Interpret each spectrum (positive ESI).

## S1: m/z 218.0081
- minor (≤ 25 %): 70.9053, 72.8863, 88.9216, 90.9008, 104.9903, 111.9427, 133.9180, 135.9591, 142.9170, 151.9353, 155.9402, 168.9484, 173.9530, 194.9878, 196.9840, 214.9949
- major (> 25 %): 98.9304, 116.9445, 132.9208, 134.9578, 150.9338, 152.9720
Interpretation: Reads as inorganic or metal-containing ion. It comes off at 0.2 min.

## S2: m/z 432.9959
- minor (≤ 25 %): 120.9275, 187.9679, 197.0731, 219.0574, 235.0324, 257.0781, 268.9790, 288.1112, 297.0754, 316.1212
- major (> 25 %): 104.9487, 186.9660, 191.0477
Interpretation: Reads as inorganic or metal-containing ion. It comes off at 0.3 min.

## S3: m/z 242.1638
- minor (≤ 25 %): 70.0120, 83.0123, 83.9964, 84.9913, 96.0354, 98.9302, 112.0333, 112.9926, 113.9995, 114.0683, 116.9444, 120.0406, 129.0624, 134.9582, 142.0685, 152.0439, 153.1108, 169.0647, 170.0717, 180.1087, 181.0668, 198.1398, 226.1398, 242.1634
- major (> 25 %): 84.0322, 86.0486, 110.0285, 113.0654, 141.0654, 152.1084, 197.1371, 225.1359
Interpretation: Mass differences fit NH3 to 225.1359. It comes off at 0.7 min.

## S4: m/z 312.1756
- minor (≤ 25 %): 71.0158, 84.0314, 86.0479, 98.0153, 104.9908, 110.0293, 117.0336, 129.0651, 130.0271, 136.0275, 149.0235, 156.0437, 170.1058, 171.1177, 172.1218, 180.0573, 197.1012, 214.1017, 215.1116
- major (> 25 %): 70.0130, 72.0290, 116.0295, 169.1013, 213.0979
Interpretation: Small ions: 171.1177 C13H15+, 169.1013 C13H13+. It comes off at 0.9 min.

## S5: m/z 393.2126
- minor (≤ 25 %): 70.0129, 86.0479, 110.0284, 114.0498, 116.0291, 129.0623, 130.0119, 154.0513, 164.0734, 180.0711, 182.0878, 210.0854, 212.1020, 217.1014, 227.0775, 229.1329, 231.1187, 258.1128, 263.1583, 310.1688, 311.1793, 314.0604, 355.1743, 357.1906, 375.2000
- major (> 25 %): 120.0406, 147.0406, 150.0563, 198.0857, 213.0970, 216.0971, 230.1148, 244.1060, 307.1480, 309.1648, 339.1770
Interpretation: Mass differences fit 2 H2O to 357.1906. It comes off at 1.3 min.

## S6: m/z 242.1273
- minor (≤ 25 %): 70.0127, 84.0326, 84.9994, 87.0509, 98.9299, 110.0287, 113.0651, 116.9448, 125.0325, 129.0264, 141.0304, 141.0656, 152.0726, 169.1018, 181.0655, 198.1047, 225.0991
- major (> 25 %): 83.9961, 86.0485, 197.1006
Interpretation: Mass differences fit NH3 to 225.0991. It comes off at 1.4 min.

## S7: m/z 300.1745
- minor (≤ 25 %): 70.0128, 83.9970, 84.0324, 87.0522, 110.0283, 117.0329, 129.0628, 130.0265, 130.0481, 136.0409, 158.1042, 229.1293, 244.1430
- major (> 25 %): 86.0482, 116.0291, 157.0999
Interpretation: Candidate ion formulas, none certain: C14H26N3O2S+ 0.13. It comes off at 1.7 min.

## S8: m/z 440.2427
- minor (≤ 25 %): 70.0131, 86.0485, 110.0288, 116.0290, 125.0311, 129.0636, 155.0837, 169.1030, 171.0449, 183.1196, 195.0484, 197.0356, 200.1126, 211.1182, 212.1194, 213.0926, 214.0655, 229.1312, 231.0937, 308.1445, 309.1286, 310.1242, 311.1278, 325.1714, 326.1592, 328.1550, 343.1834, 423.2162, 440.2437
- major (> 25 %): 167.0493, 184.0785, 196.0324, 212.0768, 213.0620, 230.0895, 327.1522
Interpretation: Candidate ion formulas, none certain: C18H38N3O7S+ 0.22. It comes off at 2.0 min.

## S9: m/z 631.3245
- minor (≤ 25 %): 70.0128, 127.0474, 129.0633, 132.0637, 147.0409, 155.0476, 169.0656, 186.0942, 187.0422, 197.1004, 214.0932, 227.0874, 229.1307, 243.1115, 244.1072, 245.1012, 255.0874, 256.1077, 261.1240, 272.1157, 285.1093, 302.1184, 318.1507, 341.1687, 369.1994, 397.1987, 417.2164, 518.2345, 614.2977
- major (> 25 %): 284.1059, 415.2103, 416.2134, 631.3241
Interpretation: Candidate ion formulas, none certain: C25H51N4O12S+ 0.08. It comes off at 2.6 min.

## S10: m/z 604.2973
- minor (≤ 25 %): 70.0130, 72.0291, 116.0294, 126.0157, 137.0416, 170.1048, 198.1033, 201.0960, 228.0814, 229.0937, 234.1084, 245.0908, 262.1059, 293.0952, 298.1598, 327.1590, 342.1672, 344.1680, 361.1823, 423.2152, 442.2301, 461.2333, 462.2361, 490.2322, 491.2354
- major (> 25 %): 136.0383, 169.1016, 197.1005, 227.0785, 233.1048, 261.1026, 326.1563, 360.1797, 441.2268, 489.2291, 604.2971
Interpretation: Small ions: 169.1016 C13H13+. Candidate ion formulas, none certain: C32H46NO8S+ 0.12. It comes off at 2.6 min.

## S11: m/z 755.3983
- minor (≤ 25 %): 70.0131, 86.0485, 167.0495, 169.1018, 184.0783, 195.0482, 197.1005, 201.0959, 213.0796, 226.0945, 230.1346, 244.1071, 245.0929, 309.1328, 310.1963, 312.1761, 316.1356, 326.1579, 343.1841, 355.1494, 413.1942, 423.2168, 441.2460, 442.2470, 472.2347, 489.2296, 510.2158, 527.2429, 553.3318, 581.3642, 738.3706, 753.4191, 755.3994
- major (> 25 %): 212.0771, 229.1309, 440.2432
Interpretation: Small ions: 169.1018 C13H13+. It comes off at 2.9 min.

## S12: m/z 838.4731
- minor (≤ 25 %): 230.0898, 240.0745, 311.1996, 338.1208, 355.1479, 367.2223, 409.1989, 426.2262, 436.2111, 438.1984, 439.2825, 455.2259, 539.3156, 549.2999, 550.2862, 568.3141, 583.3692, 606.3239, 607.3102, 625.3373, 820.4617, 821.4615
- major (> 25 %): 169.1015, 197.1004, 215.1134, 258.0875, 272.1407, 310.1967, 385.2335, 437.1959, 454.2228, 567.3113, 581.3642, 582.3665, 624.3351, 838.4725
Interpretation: Mass differences fit H2O to 820.4617. Small ions: 169.1015 C13H13+. It comes off at 3.0 min.

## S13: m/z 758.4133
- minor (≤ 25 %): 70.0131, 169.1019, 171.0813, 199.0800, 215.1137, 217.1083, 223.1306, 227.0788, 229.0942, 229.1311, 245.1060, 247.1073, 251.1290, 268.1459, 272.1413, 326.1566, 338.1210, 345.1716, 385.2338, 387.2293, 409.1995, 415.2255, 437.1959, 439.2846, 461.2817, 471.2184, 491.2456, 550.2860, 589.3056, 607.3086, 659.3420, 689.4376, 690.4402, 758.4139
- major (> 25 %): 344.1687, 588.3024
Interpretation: Small ions: 169.1019 C13H13+. Candidate ion formulas, none certain: C41H60NO12+ 0.21. It comes off at 3.2 min.

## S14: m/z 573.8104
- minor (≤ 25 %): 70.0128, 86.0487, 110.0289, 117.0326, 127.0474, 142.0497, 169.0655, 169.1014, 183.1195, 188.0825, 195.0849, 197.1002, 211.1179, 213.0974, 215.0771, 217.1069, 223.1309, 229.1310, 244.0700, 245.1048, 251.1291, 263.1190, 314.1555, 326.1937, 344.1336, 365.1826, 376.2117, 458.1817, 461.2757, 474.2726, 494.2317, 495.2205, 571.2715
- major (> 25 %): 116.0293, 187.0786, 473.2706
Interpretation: Small ions: 169.1014 C13H13+, 142.0497 C6H8NO3+. It comes off at 3.3 min.

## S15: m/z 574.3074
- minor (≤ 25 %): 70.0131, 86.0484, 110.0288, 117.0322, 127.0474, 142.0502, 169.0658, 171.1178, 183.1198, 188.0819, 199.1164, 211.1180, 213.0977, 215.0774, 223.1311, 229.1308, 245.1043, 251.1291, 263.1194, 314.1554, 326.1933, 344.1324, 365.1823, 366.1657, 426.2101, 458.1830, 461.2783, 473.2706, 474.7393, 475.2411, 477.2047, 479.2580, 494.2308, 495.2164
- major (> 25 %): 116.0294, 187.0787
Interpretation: Small ions: 171.1178 C13H15+, 142.0502 C6H8NO3+. It comes off at 3.4 min.

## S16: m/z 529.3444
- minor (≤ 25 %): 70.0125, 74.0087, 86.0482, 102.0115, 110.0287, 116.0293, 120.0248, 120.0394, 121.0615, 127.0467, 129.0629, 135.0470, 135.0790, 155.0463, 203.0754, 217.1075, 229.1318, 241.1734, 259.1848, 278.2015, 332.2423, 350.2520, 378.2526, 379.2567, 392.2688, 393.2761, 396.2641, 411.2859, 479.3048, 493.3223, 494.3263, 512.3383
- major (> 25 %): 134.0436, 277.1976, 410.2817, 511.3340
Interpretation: Mass differences fit H2O to 511.3340, 2 H2O to 493.3223. It comes off at 4.1 min.

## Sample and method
Sample origin: Xenorhabdus hominickii
Acquired on: impact HD
Setting: growth temperature 28 C
Strain: DSM 17903
Medium: DSMZ medium 535
Extract: methanol
Study: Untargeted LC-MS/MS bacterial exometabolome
Keywords: Natural products
